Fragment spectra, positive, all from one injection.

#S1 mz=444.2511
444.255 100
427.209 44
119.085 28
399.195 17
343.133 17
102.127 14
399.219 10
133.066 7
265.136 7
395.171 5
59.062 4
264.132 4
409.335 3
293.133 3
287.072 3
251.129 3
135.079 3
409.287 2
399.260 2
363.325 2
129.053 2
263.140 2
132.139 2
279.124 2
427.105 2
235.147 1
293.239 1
Losses from the precursor: C2H7N to 399.195. Small ions: 102.127 C6H16N+. No formula scored well. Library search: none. Retention time: 1.0 min.

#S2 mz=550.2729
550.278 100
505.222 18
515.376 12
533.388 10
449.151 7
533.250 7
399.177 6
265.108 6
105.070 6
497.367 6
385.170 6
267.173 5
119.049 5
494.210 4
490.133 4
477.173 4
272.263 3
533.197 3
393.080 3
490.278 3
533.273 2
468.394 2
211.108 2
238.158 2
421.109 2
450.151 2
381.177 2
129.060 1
Losses from the precursor: C4H8 to 494.210. Small ions: 105.070 C8H9+. No formula scored well. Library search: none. Retention time: 1.0 min.

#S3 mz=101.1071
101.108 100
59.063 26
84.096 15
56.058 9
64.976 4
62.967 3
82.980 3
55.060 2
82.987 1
Tentative composition C5H13N2+. May be an in-source fragment. Retention time: 1.1 min.

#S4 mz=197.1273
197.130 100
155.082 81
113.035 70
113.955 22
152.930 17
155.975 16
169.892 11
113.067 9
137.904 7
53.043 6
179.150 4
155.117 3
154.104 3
Tentative composition C10H17N2O2+. This scan alone may not settle the call. Estimated probability 0.61. Retention time: 1.1 min.
Annotated peaks: m/z 197.130 C10H17N2O2+ (precursor) | m/z 155.082 C7H11N2O2+ | m/z 113.035 C4H5N2O2+

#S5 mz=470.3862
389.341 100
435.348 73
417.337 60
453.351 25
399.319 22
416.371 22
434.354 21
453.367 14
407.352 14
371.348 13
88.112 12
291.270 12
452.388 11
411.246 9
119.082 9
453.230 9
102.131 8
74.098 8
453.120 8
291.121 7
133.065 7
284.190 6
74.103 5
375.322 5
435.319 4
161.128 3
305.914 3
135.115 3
Tentative composition C27H52NO5+. This ion alone may not settle the call. Estimated probability 0.64. Retention time: 1.2 min.
Annotated peaks: m/z 435.348 C27H47O4+ | m/z 417.337 C27H45O3+ | m/z 416.371 C24H50NO4+ | m/z 407.352 C26H47O3+ | m/z 389.341 C26H45O2+ | m/z 291.270 C20H35O+ | m/z 133.065 C9H9O+ | m/z 88.112 C5H14N+

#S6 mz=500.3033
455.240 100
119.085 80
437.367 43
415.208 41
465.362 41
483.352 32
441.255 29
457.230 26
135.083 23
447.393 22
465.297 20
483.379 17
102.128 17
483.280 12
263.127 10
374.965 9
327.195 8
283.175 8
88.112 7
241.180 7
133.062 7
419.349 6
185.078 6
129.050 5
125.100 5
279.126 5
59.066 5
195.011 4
Small ions: 119.085 C9H11+, 102.128 C6H16N+, 88.112 C5H14N+. No formula scored well. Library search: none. Retention time: 1.2 min.

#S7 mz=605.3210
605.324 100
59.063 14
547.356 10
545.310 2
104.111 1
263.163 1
Tentative composition C35H45N2O7+. This ion alone may not settle the call. Retention time: 1.3 min.

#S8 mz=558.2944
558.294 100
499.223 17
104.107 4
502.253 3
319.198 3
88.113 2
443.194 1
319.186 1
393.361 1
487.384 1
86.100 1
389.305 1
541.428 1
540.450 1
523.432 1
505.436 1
Tentatively the lipid LPC 18:2 (C26H50NO7P, [M+K]+). This ion alone may not settle the call. Estimated probability 0.60. Retention time: 1.3 min.
Annotated peaks: m/z 558.294 C26H50KNO7P+ (precursor) | m/z 499.223 C23H41KO7P+ | m/z 443.194 C20H37KO6P+ | m/z 104.107 C5H14NO+ | m/z 88.113 C5H14N+

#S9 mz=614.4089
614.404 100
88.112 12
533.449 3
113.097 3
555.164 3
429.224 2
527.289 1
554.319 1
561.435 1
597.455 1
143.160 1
Small ions: 113.097 C7H13O+, 88.112 C5H14N+. No formula scored well. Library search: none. Retention time: 1.3 min.

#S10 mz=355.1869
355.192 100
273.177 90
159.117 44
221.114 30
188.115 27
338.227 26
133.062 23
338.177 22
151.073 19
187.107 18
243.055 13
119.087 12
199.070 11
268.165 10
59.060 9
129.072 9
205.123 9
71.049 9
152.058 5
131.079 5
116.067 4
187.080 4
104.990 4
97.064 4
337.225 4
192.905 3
Small ions: 159.117 C12H15+, 59.060 C2H7N2+. No formula scored well. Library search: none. Retention time: 1.4 min.

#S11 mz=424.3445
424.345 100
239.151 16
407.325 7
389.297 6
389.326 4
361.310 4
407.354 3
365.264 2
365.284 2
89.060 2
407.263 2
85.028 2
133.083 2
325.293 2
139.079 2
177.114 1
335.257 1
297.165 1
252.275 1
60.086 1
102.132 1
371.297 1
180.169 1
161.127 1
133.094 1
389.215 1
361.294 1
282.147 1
Small ions: 89.060 C4H9O2+, 85.028 C4H5O2+. No formula scored well. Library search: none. Retention time: 1.5 min.

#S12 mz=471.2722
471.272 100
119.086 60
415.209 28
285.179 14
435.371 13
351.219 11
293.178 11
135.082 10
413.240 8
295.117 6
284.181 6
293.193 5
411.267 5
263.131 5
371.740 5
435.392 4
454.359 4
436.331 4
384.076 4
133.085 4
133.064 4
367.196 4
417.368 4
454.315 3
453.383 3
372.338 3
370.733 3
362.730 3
Losses from the precursor: C4H8 to 415.209. Small ions: 119.086 C9H11+. No formula scored well. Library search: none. Retention time: 1.6 min.

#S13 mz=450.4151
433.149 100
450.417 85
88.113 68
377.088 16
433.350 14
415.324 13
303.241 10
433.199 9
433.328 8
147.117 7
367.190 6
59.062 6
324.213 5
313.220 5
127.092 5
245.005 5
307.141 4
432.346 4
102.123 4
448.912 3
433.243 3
Small ions: 147.117 C11H15+, 88.113 C5H14N+. No formula scored well. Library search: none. Retention time: 1.8 min.

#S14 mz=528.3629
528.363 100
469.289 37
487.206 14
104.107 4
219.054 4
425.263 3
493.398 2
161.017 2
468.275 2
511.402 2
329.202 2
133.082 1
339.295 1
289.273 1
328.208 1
Losses from the precursor: C3H9N to 469.289. Small ions: 104.107 C5H14NO+. No formula scored well. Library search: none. Retention time: 1.8 min.

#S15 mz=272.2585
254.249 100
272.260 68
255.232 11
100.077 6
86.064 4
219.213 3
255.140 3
Ion C16H34NO2+, likely [M+H]+ of C16H33NO2; structure open. This scan alone may not settle the call. Estimated probability 0.75. Retention time: 1.9 min.
Annotated peaks: m/z 272.260 C16H34NO2+ (precursor) | m/z 255.232 C16H31O2+ | m/z 254.249 C16H32NO+
Candidates for C16H33NO2 [M+H]+, with the chance of each: CCCCCCCCCCCCN1CCOC(O)C1 (in silico) 10% | other 90%

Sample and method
Organism or sample type: Homo sapiens
Material: plasma
Clinical group: scleroderma, low risk of PAH
Method: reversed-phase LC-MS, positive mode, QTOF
Treatment: rest
Data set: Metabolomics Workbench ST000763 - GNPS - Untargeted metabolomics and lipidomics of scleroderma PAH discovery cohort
